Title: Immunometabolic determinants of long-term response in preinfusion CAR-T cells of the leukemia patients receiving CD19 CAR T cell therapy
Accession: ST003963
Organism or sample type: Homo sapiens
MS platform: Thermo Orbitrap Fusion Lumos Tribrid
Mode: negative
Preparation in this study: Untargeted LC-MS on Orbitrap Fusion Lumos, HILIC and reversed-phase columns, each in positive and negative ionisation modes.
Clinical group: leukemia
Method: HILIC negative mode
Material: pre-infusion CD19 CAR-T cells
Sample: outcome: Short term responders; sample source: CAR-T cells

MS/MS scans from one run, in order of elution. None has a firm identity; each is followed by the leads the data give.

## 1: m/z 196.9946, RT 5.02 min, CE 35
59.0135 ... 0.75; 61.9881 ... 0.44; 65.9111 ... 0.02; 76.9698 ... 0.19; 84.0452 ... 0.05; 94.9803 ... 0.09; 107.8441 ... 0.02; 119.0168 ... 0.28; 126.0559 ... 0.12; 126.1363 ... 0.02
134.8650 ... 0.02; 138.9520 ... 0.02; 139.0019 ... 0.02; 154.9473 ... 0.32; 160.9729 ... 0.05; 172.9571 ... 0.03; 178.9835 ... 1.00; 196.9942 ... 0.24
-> Neutral losses: H2O to 178.9835, C3H6 to 154.9473. Low-mass fragments fit 59.0135 C2H3O2-.

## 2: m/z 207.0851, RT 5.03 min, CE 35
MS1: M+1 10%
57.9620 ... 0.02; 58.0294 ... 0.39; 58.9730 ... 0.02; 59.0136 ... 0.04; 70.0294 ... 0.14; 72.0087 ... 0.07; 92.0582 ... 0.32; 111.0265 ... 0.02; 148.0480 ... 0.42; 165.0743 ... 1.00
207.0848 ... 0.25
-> Neutral losses: C2H2O to 165.0743. Low-mass fragments fit 72.0087 C2H2NO2-, 70.0294 C3H4NO-, 58.0294 C2H4NO-.

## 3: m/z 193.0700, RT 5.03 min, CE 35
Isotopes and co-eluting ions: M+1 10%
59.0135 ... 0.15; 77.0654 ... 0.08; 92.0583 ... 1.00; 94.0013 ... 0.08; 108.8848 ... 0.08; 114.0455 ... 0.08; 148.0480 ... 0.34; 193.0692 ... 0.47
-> Neutral losses: CH3NO to 148.0480. Low-mass fragments fit 59.0135 C2H3O2-.
